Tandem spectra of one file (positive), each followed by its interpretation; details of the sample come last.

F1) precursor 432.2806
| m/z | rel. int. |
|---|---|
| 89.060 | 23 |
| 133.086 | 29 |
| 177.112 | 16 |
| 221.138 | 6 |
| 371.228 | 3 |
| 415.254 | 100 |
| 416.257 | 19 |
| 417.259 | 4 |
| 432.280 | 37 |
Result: [M+NH4]+ of C18H38O10, probably Nonaethylene glycol, OCCOCCOCCOCCOCCOCCOCCOCCOCCO. Class: Organooxygen compounds. tR 2.6 min.
Peak formulas, by exact mass: 432.280 precursor; 415.254 C18H39O10+ loss of NH3; 221.138 C10H21O5+; 177.112 C8H17O4+; 133.086 C6H13O3+; 89.060 C4H9O2+
Possible structures for C18H38O10 [M+NH4]+ (probability): Nonaethylene glycol, OCCOCCOCCOCCOCCOCCOCCOCCOCCO 87%; other 13%

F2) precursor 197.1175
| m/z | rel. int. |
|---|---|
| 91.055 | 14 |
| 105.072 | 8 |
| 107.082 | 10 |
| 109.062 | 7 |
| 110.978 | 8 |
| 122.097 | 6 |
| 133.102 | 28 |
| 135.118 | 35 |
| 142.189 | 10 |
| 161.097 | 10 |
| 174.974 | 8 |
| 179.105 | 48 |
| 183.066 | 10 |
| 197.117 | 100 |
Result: Ion formula C11H17O3+; adduct and structure open. This scan alone may not settle the call. tR 3.0 min.

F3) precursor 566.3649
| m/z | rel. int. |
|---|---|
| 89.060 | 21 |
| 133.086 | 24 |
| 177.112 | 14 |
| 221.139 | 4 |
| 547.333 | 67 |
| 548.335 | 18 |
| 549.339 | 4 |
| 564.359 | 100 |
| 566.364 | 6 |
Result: By mass alone: 133.086 C6H13O3+, 89.060 C4H9O2+. No formula scored well. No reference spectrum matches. tR 2.9 min.

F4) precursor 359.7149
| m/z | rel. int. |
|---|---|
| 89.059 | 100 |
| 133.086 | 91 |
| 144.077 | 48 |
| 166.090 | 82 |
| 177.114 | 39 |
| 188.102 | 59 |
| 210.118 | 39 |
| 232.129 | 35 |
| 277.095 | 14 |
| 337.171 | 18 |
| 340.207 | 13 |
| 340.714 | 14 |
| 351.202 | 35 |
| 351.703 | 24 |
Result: By mass alone: 89.059 C4H9O2+. No formula scored well. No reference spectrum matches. tR 3.1 min.

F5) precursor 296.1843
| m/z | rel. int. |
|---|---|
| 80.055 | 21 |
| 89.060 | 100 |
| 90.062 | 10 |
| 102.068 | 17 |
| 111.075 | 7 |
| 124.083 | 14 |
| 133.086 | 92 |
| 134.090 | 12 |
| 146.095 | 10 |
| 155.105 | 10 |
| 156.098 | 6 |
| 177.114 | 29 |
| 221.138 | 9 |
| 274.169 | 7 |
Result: By mass alone: 133.086 C6H13O3+, 89.060 C4H9O2+. Formula candidates: C16H26NO4+ (42% of fragment height). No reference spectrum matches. tR 3.0 min.

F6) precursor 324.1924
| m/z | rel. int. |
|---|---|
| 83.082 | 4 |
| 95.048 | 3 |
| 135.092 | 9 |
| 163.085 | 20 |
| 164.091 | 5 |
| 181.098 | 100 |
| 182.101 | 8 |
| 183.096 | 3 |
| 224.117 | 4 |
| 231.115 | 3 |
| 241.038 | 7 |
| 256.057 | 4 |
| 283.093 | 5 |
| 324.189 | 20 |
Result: Ion formula probably C16H26N3O4+. tR 2.7 min.
Peak formulas, by exact mass: 324.189 precursor; 181.098 C9H13N2O2+; 163.085 C9H11N2O+; 135.092 C8H11N2+

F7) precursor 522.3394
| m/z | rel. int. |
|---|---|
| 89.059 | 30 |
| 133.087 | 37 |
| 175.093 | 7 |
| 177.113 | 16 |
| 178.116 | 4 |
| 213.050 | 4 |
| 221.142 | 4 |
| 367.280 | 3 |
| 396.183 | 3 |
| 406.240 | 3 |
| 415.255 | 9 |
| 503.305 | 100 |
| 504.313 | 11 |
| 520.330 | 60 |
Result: By mass alone: 133.087 C6H13O3+, 89.059 C4H9O2+. No formula scored well. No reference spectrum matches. tR 2.9 min.

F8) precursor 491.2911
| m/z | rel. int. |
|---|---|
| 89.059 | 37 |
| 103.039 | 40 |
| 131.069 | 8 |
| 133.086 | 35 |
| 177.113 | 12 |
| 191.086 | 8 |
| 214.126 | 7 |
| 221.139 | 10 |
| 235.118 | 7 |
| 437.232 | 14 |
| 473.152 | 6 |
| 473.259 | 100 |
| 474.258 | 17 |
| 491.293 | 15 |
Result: Ion formula probably C28H44O5P+. This spectrum alone may not be enough to confirm it. tR 2.8 min.

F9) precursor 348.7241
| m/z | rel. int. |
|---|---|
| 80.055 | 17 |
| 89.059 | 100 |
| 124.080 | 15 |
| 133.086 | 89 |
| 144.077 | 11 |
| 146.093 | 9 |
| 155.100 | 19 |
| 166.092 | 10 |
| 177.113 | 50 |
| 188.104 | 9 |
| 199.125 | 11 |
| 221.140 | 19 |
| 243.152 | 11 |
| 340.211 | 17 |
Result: By mass alone: 133.086 C6H13O3+, 89.059 C4H9O2+. No formula scored well. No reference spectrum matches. tR 3.1 min.

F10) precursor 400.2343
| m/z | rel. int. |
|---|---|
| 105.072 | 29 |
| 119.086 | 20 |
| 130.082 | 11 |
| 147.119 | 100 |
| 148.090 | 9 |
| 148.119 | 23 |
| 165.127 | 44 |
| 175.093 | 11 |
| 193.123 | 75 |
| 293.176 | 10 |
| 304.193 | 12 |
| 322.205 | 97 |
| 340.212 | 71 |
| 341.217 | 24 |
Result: Ion formula probably C20H34NO7+. This scan alone may not settle the call. tR 2.9 min.

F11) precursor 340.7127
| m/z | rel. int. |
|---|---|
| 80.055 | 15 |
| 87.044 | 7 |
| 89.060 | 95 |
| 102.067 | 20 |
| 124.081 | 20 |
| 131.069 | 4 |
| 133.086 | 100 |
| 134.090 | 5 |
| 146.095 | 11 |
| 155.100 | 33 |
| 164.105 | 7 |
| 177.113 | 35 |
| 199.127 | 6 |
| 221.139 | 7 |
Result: By mass alone: 133.086 C6H13O3+, 89.060 C4H9O2+, 87.044 C4H7O2+. No formula scored well. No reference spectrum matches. tR 3.1 min.

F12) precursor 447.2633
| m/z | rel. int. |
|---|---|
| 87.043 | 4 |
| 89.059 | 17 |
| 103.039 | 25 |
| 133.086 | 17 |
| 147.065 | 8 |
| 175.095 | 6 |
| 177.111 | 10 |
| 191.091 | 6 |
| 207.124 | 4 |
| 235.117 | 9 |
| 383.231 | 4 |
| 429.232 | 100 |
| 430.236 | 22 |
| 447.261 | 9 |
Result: By mass alone: 133.086 C6H13O3+, 103.039 C4H7O3+, 89.059 C4H9O2+. No formula scored well. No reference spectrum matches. tR 2.7 min.

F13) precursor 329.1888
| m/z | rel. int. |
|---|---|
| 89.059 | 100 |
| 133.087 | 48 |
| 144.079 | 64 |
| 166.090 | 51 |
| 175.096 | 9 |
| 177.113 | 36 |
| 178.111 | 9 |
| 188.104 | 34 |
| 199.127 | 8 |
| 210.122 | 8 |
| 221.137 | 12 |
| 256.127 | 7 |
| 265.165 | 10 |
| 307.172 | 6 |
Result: By mass alone: 133.087 C6H13O3+, 89.059 C4H9O2+. No formula scored well. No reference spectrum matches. tR 3.0 min.

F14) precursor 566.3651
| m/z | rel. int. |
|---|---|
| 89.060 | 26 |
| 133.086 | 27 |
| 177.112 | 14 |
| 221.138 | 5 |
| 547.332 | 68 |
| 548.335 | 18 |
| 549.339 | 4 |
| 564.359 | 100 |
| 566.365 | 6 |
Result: By mass alone: 133.086 C6H13O3+, 89.060 C4H9O2+. No formula scored well. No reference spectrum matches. tR 2.9 min.

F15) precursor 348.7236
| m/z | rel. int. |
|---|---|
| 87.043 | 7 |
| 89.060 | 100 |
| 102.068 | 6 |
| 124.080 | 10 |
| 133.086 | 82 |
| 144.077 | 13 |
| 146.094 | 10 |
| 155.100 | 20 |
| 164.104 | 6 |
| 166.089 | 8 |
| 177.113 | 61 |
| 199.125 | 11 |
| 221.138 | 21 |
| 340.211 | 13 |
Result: By mass alone: 133.086 C6H13O3+, 89.060 C4H9O2+, 87.043 C4H7O2+. No formula scored well. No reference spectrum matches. tR 3.1 min.

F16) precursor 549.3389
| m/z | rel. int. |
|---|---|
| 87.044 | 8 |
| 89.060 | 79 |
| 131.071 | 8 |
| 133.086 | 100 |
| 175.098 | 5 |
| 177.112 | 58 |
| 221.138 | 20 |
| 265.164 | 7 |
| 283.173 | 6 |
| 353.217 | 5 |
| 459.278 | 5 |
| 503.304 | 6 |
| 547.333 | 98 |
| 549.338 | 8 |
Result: By mass alone: 131.071 C6H11O3+, 89.060 C4H9O2+, 87.044 C4H7O2+. No formula scored well. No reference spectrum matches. tR 2.9 min.

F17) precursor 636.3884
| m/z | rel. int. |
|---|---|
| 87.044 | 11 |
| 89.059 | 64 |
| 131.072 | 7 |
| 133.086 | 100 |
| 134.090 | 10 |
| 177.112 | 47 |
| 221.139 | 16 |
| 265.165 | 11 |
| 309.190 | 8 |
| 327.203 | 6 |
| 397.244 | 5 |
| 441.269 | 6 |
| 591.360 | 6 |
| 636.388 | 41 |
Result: By mass alone: 133.086 C6H13O3+, 89.059 C4H9O2+, 87.044 C4H7O2+. No formula scored well. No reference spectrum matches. tR 3.1 min.

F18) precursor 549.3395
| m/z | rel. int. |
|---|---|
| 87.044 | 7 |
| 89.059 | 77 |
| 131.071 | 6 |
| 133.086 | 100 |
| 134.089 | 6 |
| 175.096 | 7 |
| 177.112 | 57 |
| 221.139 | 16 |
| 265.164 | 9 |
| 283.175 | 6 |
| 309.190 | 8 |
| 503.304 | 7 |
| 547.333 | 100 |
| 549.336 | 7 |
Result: By mass alone: 131.071 C6H11O3+, 89.059 C4H9O2+, 87.044 C4H7O2+. No formula scored well. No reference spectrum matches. tR 2.9 min.

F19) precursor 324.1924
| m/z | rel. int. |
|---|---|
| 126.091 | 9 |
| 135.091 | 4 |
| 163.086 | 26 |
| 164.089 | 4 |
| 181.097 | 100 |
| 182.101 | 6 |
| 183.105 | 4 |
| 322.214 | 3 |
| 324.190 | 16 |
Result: Ion C16H26N3O4+, likely [M+H]+ of C16H25N3O4; structure open. This scan alone may not settle the call. tR 2.7 min.
Peak formulas, by exact mass: 324.190 precursor; 181.097 C9H13N2O2+; 163.086 C9H11N2O+; 135.091 C8H11N2+; 126.091 C7H12NO+

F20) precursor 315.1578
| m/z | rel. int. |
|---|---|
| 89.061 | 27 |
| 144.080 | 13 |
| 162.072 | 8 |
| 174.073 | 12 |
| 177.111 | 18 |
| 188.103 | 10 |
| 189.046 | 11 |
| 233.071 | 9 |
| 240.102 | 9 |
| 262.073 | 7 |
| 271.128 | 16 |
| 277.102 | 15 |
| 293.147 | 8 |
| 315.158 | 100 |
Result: Ion formula probably C19H23O4+. This scan alone may not settle the call. tR 3.0 min.

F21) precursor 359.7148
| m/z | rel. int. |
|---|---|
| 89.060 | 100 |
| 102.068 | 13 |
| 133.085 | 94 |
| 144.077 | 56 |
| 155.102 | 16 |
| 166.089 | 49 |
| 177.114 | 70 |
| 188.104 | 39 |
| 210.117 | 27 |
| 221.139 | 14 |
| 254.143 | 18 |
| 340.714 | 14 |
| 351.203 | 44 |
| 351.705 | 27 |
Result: By mass alone: 89.060 C4H9O2+. No formula scored well. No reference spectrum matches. tR 3.1 min.

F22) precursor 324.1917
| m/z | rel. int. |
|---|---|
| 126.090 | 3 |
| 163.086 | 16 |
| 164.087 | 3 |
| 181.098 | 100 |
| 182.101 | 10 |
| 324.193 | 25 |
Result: Ion C16H26N3O4+, likely [M+H]+ of C16H25N3O4; structure open. This scan alone may not settle the call. tR 2.7 min.
Peak formulas, by exact mass: 324.193 precursor; 181.098 C9H13N2O2+; 163.086 C9H11N2O+

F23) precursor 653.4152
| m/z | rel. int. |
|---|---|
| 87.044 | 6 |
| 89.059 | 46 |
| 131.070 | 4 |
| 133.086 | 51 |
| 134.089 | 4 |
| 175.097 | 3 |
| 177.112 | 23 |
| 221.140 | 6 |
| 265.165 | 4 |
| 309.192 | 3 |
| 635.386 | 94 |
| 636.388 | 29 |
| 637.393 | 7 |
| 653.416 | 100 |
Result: By mass alone: 133.086 C6H13O3+, 89.059 C4H9O2+, 87.044 C4H7O2+. No formula scored well. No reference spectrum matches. tR 3.0 min.

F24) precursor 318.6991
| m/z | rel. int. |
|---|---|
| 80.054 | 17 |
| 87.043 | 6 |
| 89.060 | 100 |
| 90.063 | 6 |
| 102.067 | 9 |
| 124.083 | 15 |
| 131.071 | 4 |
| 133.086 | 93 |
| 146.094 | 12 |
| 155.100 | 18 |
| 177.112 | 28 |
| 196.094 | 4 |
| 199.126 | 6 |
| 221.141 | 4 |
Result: By mass alone: 89.060 C4H9O2+. No formula scored well. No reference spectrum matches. tR 3.1 min.

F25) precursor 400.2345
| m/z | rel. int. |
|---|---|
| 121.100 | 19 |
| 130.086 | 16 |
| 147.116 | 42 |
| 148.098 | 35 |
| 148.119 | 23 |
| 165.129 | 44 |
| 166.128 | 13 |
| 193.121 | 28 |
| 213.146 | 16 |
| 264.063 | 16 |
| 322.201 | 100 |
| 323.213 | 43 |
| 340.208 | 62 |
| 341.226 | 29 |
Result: Ion formula probably C20H34NO7+. This scan alone may not settle the call. tR 2.9 min.

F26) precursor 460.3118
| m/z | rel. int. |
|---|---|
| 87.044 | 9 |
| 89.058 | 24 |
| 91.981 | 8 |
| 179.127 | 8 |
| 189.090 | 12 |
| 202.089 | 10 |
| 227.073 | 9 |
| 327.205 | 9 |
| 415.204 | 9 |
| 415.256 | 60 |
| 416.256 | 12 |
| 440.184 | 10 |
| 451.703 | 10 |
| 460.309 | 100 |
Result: Ion formula probably C20H46NO10+. This spectrum alone may not be enough to confirm it. tR 2.6 min.

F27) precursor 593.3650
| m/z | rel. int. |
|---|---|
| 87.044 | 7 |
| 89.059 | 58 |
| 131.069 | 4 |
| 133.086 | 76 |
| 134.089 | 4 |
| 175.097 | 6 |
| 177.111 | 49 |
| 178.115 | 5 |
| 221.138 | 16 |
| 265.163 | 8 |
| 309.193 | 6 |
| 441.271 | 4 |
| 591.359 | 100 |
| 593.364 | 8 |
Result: By mass alone: 89.059 C4H9O2+, 87.044 C4H7O2+. No formula scored well. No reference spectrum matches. tR 3.0 min.

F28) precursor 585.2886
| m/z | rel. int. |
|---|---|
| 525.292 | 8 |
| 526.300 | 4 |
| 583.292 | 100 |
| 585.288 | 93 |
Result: Ion formula probably C24H50KO13+. This scan alone may not settle the call. tR 2.9 min.

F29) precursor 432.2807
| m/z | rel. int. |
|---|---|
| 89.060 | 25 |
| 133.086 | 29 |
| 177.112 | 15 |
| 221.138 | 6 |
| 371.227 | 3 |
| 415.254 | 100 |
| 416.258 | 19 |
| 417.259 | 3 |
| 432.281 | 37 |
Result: [M+NH4]+ of C18H38O10, probably Nonaethylene glycol, OCCOCCOCCOCCOCCOCCOCCOCCOCCO. Class: Organooxygen compounds. tR 2.6 min.
Peak formulas, by exact mass: 432.281 precursor; 415.254 C18H39O10+ loss of NH3; 221.138 C10H21O5+; 177.112 C8H17O4+; 133.086 C6H13O3+; 89.060 C4H9O2+
Possible structures for C18H38O10 [M+NH4]+ (probability): Nonaethylene glycol, OCCOCCOCCOCCOCCOCCOCCOCCOCCO 87%; other 13%

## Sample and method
Source: Homo sapiens
Acquired on: maXis impact HD
Method: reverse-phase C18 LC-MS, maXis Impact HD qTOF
Material: stool (fecal swab)
Extract: 90% ethanol-water
Project: American Gut Phase 1 - Metabolomics
Tags: human, stool, fecal, metabolome
MassIVE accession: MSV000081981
